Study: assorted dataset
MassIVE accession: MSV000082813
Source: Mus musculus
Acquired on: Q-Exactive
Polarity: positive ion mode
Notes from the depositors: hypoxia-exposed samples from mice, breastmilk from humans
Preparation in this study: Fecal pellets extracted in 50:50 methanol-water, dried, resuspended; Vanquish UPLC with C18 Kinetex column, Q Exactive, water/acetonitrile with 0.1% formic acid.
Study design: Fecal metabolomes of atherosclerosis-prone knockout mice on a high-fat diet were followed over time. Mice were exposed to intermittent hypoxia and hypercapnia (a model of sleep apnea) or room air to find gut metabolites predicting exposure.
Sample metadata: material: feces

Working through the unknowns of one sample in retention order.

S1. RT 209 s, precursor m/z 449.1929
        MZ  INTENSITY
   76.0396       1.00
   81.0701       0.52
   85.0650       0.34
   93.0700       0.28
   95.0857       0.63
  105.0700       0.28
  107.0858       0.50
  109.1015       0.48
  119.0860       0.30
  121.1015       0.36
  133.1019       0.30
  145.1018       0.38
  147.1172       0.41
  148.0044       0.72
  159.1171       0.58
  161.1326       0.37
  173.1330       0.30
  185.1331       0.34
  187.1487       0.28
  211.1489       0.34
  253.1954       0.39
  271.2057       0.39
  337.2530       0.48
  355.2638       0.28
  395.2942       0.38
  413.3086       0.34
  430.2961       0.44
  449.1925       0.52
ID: Small ions: 173.1330 C13H17+, 161.1326 C12H17+, 159.1171 C12H15+, 147.1172 C11H15+, 145.1018 C11H13+, 133.1019 C10H13+, 121.1015 C9H13+, 119.0860 C9H11+, 109.1015 C8H13+, 107.0858 C8H11+, 105.0700 C8H9+, 95.0857 C7H11+, 93.0700 C7H9+, 85.0650 C5H9O+, 81.0701 C6H9+, 76.0396 C2H6NO2+.

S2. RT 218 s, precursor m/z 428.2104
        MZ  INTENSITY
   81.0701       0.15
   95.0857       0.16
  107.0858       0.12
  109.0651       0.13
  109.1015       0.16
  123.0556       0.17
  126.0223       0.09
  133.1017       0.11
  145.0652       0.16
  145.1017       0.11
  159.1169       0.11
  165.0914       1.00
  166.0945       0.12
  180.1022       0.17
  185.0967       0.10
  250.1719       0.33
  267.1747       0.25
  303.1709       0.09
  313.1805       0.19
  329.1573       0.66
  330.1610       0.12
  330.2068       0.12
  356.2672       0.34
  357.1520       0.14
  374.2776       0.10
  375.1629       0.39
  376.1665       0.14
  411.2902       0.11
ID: Ion C21H34NO6S+, likely [M+H]+ of C21H33NO6S; structure open. A better scan would help confirm this. (p = 0.76).
Chance of each structure for C21H33NO6S [M+H]+: Cc1c(C)c2c(c(C)c1O)CCC(C)(CCCC(C)C(=O)NCCS(=O)(=O)O)O2 (in silico): 0.16 | not listed: 0.84
Annotated peaks: 375.1629 C21H27O4S+ (loss of 2 H2O + NH3) | 357.1520 C21H25O3S+ (loss of H9NO3) | 330.2068 C20H28NO3+ (loss of CH6O3S) | 329.1573 C20H25O2S+ (loss of CH9NO4) | 313.1805 C20H25O3+ | 267.1747 C19H23O+ | 250.1719 C19H22+• | 185.0967 C13H13O+ | 180.1022 C10H14NO2+ | 165.0914 C10H13O2+ | 159.1169 C12H15+ | 145.1017 C11H13+ | 145.0652 C10H9O+ | 133.1017 C10H13+ | 126.0223 C2H8NO3S+ | 109.1015 C8H13+ | 109.0651 C7H9O+ | 107.0858 C8H11+ | 95.0857 C7H11+ | 81.0701 C6H9+

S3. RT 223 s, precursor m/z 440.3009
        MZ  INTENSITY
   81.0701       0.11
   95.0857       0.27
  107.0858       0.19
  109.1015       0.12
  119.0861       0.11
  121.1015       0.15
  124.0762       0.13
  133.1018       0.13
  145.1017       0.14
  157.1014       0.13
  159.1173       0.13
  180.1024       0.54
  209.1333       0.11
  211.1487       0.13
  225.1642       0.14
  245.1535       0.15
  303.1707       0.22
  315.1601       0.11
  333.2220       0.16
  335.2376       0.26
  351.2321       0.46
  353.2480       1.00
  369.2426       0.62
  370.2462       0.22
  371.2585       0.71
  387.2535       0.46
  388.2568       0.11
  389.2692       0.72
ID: The ion is C24H42NO6+. Likely class: Steroids and steroid derivatives. (p = 0.93).
Annotated peaks: 387.2535 C24H35O4+ (loss of 2 H2O + NH3) | 369.2426 C24H33O3+ (loss of H9NO3) | 351.2321 C24H31O2+ (loss of H11NO4) | 225.1642 C17H21+ | 211.1487 C16H19+ | 209.1333 C16H17+ | 180.1024 C10H14NO2+ | 159.1173 C12H15+ | 157.1014 C12H13+ | 145.1017 C11H13+ | 133.1018 C10H13+ | 121.1015 C9H13+ | 119.0861 C9H11+ | 109.1015 C8H13+ | 107.0858 C8H11+ | 95.0857 C7H11+ | 81.0701 C6H9+

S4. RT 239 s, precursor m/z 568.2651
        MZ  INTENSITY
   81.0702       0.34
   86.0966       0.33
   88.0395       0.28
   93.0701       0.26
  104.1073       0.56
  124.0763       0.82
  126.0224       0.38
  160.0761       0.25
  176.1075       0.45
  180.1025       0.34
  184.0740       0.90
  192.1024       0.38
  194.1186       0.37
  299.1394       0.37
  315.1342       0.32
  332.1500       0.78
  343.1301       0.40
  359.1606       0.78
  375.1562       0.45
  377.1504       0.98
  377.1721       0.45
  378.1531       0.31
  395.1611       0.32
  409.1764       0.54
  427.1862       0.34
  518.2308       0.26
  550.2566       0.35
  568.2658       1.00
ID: Candidate ion formulas, none certain: C30H38N3O8+, score 0.13. Losses from the precursor: H2O to 550.2566. Small ions: 124.0763 C7H10NO+, 104.1073 C5H14NO+, 93.0701 C7H9+, 88.0395 C3H6NO2+, 86.0966 C5H12N+, 81.0702 C6H9+.

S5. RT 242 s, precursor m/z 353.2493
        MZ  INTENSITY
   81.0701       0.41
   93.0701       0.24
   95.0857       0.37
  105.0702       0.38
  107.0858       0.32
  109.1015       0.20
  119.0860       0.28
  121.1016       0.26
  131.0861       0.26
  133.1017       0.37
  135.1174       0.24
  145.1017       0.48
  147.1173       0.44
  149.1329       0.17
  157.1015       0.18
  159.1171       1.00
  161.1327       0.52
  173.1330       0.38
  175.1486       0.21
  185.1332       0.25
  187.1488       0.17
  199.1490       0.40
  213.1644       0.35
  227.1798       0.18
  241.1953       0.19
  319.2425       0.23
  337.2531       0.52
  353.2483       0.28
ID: Tentative composition C24H33O2+. A better scan would help confirm this. (p = 0.86).
Annotated peaks: 353.2483 precursor | 241.1953 C18H25+ | 227.1798 C17H23+ | 213.1644 C16H21+ | 199.1490 C15H19+ | 187.1488 C14H19+ | 185.1332 C14H17+ | 175.1486 C13H19+ | 173.1330 C13H17+ | 161.1327 C12H17+ | 159.1171 C12H15+ | 157.1015 C12H13+ | 149.1329 C11H17+ | 147.1173 C11H15+ | 145.1017 C11H13+ | 135.1174 C10H15+ | 133.1017 C10H13+ | 131.0861 C10H11+ | 121.1016 C9H13+ | 119.0860 C9H11+ | 109.1015 C8H13+ | 107.0858 C8H11+ | 105.0702 C8H9+ | 95.0857 C7H11+ | 93.0701 C7H9+ | 81.0701 C6H9+

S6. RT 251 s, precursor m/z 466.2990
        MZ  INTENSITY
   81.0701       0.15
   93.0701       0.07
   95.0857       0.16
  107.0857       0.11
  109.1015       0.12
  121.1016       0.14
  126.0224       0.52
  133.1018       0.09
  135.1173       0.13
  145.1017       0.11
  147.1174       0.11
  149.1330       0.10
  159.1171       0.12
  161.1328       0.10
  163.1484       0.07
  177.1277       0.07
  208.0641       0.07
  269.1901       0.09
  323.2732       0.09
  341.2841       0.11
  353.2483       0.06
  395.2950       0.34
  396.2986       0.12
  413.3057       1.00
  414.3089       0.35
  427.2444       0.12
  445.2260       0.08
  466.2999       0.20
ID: The ion is C26H44NO4S+. (p = 0.99).
Annotated peaks: 466.2999 precursor | 353.2483 C24H33O2+ | 341.2841 C24H37O+ | 323.2732 C24H35+ | 269.1901 C19H25O+ | 208.0641 C7H14NO4S+ | 177.1277 C12H17O+ | 163.1484 C12H19+ | 161.1328 C12H17+ | 159.1171 C12H15+ | 149.1330 C11H17+ | 147.1174 C11H15+ | 145.1017 C11H13+ | 135.1173 C10H15+ | 133.1018 C10H13+ | 126.0224 C2H8NO3S+ | 121.1016 C9H13+ | 109.1015 C8H13+ | 107.0857 C8H11+ | 95.0857 C7H11+ | 93.0701 C7H9+ | 81.0701 C6H9+

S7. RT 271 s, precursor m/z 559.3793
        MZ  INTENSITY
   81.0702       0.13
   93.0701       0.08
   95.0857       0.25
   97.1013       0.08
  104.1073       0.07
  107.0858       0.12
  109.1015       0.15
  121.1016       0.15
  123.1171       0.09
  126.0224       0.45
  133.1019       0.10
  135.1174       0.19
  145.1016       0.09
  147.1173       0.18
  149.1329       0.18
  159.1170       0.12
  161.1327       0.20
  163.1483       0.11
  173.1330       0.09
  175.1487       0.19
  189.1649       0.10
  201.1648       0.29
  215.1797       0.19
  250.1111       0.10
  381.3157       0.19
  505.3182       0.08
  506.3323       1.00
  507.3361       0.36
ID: Ion C29H55N2O6S+, likely [M+NH4]+ of C29H51NO6S; structure open. (p = 0.89).
Chance of each structure for C29H51NO6S [M+NH4]+: 3alpha,7alpha-dihydroxy-5beta-cholestan-26-oyl taurine, CC(CCCC(C)C1CCC2C3C(O)CC4CC(O)CCC4(C)C3CCC12C)C(=O)NCCS(=O)(=O)O: 0.20 | not listed: 0.80
Annotated peaks: 506.3323 C29H48NO4S+ (loss of 2 H2O + NH3) | 381.3157 C27H41O+ | 250.1111 C10H20NO4S+ | 215.1797 C16H23+ | 201.1648 C15H21+ | 189.1649 C14H21+ | 175.1487 C13H19+ | 173.1330 C13H17+ | 163.1483 C12H19+ | 161.1327 C12H17+ | 159.1170 C12H15+ | 149.1329 C11H17+ | 147.1173 C11H15+ | 145.1016 C11H13+ | 135.1174 C10H15+ | 133.1019 C10H13+ | 126.0224 C2H8NO3S+ | 123.1171 C9H15+ | 121.1016 C9H13+ | 109.1015 C8H13+ | 107.0858 C8H11+ | 104.1073 C5H14NO+ | 97.1013 C7H13+ | 95.0857 C7H11+ | 93.0701 C7H9+ | 81.0702 C6H9+

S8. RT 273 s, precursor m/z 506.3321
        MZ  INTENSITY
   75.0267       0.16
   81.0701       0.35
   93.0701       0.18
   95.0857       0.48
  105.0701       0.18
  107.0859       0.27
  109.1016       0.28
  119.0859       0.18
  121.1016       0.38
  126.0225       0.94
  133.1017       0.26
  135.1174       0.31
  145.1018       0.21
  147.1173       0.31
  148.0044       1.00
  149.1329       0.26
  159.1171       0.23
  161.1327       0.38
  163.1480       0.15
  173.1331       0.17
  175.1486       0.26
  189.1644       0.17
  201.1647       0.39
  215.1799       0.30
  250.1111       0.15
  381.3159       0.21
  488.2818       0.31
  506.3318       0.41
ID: Ion C29H48NO4S+, likely [M+H-2H2O]+ of C29H51NO6S; structure open. A better scan would help confirm this. (p = 0.78).
Chance of each structure for C29H51NO6S [M+H-2H2O]+: 3alpha,7alpha-dihydroxy-5beta-cholestan-26-oyl taurine, CC(CCCC(C)C1CCC2C3C(O)CC4CC(O)CCC4(C)C3CCC12C)C(=O)NCCS(=O)(=O)O: 0.31 | not listed: 0.69
Annotated peaks: 506.3318 precursor | 381.3159 C27H41O+ | 250.1111 C10H20NO4S+ | 215.1799 C16H23+ | 201.1647 C15H21+ | 189.1644 C14H21+ | 175.1486 C13H19+ | 173.1331 C13H17+ | 163.1480 C12H19+ | 161.1327 C12H17+ | 159.1171 C12H15+ | 149.1329 C11H17+ | 147.1173 C11H15+ | 145.1018 C11H13+ | 135.1174 C10H15+ | 133.1017 C10H13+ | 126.0225 C2H8NO3S+ | 121.1016 C9H13+ | 119.0859 C9H11+ | 109.1016 C8H13+ | 107.0859 C8H11+ | 105.0701 C8H9+ | 95.0857 C7H11+ | 93.0701 C7H9+ | 81.0701 C6H9+ | 75.0267 C3H7S+

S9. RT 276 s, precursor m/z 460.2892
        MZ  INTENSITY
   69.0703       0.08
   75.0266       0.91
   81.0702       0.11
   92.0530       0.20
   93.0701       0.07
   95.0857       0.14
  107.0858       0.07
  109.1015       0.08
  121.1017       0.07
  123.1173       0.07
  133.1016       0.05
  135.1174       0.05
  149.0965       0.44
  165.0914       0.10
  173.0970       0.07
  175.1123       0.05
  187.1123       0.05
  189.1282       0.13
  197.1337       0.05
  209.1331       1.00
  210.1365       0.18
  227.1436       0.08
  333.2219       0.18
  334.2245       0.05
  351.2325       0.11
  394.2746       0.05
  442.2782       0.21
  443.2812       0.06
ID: Candidate ion formulas, none certain: C27H42NO3S+, score 0.81. If C27H42NO3S+: fragments: 442.2782 C27H40NO2S+, 394.2746 C26H36NO2+, 351.2325 C24H31O2+, 333.2219 C24H29O+, 227.1436 C16H19O+, 209.1331 C16H17+, 197.1337 C15H17+, 189.1282 C13H17O+, 187.1123 C13H15O+, 175.1123 C12H15O+, 173.0970 C12H13O+, 165.0914 C10H13O2+, 149.0965 C10H13O+, 135.1174 C10H15+, 133.1016 C10H13+, 123.1173 C9H15+, 121.1017 C9H13+, 109.1015 C8H13+, 107.0858 C8H11+, 95.0857 C7H11+, 93.0701 C7H9+, 92.0530 C3H10NS+, 81.0702 C6H9+, 75.0266 C3H7S+, 69.0703 C5H9+. Losses from the precursor: H2O to 442.2782.

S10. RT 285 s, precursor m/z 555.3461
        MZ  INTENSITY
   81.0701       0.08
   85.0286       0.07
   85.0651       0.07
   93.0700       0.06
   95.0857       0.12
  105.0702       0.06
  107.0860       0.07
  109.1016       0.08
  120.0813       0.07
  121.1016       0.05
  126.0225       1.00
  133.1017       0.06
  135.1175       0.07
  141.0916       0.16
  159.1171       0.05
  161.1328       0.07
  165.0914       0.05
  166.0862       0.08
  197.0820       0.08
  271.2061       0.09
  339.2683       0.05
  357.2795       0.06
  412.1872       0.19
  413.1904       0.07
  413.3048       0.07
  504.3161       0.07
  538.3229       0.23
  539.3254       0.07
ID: Ion C29H51N2O6S+, likely [M+NH4]+ of C29H47NO6S; structure open. (p = 0.73).
Annotated peaks: 538.3229 C29H48NO6S+ (loss of NH3) | 413.3048 C27H41O3+ | 357.2795 C24H37O2+ | 339.2683 C24H35O+ | 271.2061 C19H27O+ | 197.0820 C10H13O4+ | 166.0862 C9H12NO2+ | 165.0914 C10H13O2+ | 161.1328 C12H17+ | 159.1171 C12H15+ | 141.0916 C8H13O2+ | 135.1175 C10H15+ | 133.1017 C10H13+ | 126.0225 C2H8NO3S+ | 121.1016 C9H13+ | 120.0813 C8H10N+ | 109.1016 C8H13+ | 107.0860 C8H11+ | 105.0702 C8H9+ | 95.0857 C7H11+ | 93.0700 C7H9+ | 85.0651 C5H9O+ | 85.0286 C4H5O2+ | 81.0701 C6H9+

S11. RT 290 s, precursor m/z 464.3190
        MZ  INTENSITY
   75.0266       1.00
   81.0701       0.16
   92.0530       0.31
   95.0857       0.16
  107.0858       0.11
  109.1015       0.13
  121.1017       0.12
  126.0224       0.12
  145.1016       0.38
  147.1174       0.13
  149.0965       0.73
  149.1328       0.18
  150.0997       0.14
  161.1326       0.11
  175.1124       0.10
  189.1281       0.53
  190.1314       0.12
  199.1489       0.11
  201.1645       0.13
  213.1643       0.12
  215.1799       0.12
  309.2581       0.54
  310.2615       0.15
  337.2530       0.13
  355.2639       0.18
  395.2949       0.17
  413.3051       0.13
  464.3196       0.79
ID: Ion C27H46NO3S+, likely [M+H]+ of C27H45NO3S; structure open. (p = 0.75).
Chance of each structure for C27H45NO3S [M+H]+: CSCCNC(=O)CCC(C)C1CCC2C3CCC4CC(O)CCC4(C)C3CC(=O)C12C (in silico): 0.22 | not listed: 0.78
Annotated peaks: 464.3196 precursor | 413.3051 C27H41O3+ (loss of H5NS) | 395.2949 C27H39O2+ (loss of H7NOS) | 355.2639 C24H35O2+ | 337.2530 C24H33O+ | 309.2581 C23H33+ | 215.1799 C16H23+ | 213.1643 C16H21+ | 201.1645 C15H21+ | 199.1489 C15H19+ | 189.1281 C13H17O+ | 175.1124 C12H15O+ | 161.1326 C12H17+ | 149.1328 C11H17+ | 149.0965 C10H13O+ | 147.1174 C11H15+ | 145.1016 C11H13+ | 126.0224 C2H8NO3S+ | 121.1017 C9H13+ | 109.1015 C8H13+ | 107.0858 C8H11+ | 95.0857 C7H11+ | 92.0530 C3H10NS+ | 81.0701 C6H9+ | 75.0266 C3H7S+

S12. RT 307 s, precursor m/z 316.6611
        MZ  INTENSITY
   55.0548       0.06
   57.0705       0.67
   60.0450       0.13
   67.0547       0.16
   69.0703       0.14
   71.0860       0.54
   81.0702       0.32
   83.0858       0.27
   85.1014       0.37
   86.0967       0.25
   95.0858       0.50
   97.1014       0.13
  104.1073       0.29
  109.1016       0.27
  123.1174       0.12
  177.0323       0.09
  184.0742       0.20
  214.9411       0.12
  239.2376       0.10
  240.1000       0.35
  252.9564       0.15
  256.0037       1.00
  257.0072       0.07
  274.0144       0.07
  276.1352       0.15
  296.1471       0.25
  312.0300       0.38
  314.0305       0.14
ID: Small ions: 109.1016 C8H13+, 104.1073 C5H14NO+, 97.1014 C7H13+, 95.0858 C7H11+, 86.0967 C5H12N+, 85.1014 C6H13+, 83.0858 C6H11+, 81.0702 C6H9+, 71.0860 C5H11+, 69.0703 C5H9+, 67.0547 C5H7+, 60.0450 C2H6NO+, 57.0705 C4H9+, 55.0548 C4H7+.

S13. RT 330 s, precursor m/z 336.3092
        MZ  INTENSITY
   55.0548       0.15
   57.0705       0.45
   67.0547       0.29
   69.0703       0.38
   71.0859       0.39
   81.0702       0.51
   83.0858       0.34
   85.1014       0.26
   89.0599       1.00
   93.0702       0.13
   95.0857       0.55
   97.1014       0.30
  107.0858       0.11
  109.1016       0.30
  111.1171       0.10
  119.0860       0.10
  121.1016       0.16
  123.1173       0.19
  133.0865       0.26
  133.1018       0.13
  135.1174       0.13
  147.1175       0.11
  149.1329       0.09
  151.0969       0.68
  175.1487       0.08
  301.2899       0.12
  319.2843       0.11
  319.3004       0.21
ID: [M+NH4]+ of C18H38O4; probably Triethylene Glycol Monododecyl Ether, CCCCCCCCCCCCOCCOCCOCCO or a near isomer. (p = 0.72).
Chance of each structure for C18H38O4 [M+NH4]+: Triethylene Glycol Monododecyl Ether, CCCCCCCCCCCCOCCOCCOCCO: 0.44 | not listed: 0.56
Annotated peaks: 319.2843 C18H39O4+ (loss of NH3) | 175.1487 C13H19+ | 151.0969 C6H15O4+ | 149.1329 C11H17+ | 147.1175 C11H15+ | 135.1174 C10H15+ | 133.1018 C10H13+ | 123.1173 C9H15+ | 121.1016 C9H13+ | 119.0860 C9H11+ | 111.1171 C8H15+ | 109.1016 C8H13+ | 107.0858 C8H11+ | 97.1014 C7H13+ | 95.0857 C7H11+ | 93.0702 C7H9+ | 85.1014 C6H13+ | 83.0858 C6H11+ | 81.0702 C6H9+ | 71.0859 C5H11+ | 69.0703 C5H9+ | 67.0547 C5H7+ | 57.0705 C4H9+ | 55.0548 C4H7+

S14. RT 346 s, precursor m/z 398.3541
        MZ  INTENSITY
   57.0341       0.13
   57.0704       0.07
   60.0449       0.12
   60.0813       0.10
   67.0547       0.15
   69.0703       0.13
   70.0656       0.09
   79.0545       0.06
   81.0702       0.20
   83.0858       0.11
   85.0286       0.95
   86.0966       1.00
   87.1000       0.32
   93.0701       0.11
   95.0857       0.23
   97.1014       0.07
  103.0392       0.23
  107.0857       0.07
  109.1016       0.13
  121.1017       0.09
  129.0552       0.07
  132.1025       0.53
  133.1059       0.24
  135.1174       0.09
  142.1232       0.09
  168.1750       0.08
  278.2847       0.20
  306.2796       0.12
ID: Small ions: 168.1750 C11H22N+, 142.1232 C8H16NO+, 135.1174 C10H15+, 132.1025 C6H14NO2+, 129.0552 C6H9O3+, 121.1017 C9H13+, 109.1016 C8H13+, 107.0857 C8H11+, 103.0392 C4H7O3+, 97.1014 C7H13+, 95.0857 C7H11+, 93.0701 C7H9+, 86.0966 C5H12N+, 85.0286 C4H5O2+, 83.0858 C6H11+, 81.0702 C6H9+, 79.0545 C6H7+, 70.0656 C4H8N+, 69.0703 C5H9+, 67.0547 C5H7+, 60.0813 C3H10N+, 60.0449 C2H6NO+, 57.0704 C4H9+, 57.0341 C3H5O+.

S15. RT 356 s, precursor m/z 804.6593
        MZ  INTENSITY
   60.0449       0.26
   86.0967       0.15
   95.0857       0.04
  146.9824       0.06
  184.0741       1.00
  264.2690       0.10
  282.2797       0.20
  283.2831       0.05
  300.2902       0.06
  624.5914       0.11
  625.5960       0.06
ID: Small ions: 86.0967 C5H12N+, 60.0449 C2H6NO+.

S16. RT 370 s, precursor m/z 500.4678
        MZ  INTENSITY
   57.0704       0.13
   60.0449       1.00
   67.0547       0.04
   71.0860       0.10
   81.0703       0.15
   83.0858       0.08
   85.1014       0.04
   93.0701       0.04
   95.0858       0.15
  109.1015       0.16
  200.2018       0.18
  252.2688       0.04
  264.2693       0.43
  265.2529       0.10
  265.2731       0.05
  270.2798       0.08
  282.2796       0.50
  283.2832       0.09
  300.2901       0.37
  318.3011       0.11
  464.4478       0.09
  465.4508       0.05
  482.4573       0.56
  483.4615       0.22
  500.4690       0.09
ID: Tentatively the lipid Cer 30:0;O3 (C30H61NO4, [M+H]+). (p = 0.64).
Annotated peaks: 500.4690 precursor | 482.4573 C30H60NO3+ (loss of H2O) | 464.4478 C30H58NO2+ (loss of 2 H2O) | 318.3011 C18H40NO3+ | 300.2901 C18H38NO2+ | 282.2796 C18H36NO+ | 270.2798 C17H36NO+ | 265.2529 C18H33O+ | 264.2693 C18H34N+ | 252.2688 C17H34N+ | 200.2018 C12H26NO+ | 109.1015 C8H13+ | 95.0858 C7H11+ | 93.0701 C7H9+ | 85.1014 C6H13+ | 83.0858 C6H11+ | 81.0703 C6H9+ | 71.0860 C5H11+ | 67.0547 C5H7+ | 60.0449 C2H6NO+ | 57.0704 C4H9+

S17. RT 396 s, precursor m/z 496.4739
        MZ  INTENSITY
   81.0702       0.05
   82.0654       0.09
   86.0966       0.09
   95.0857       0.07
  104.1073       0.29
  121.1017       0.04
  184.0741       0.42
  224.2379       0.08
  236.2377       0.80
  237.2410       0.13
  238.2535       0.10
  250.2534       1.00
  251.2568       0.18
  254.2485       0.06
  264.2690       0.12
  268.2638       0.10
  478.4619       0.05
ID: Small ions: 104.1073 C5H14NO+, 95.0857 C7H11+, 86.0966 C5H12N+, 82.0654 C5H8N+, 81.0702 C6H9+.

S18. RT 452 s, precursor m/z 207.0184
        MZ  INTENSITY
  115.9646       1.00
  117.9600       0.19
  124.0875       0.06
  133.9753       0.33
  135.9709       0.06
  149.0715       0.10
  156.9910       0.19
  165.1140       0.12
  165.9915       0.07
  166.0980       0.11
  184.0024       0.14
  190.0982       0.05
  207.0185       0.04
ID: Reads as inorganic or metal-containing ion. (p = 0.80)
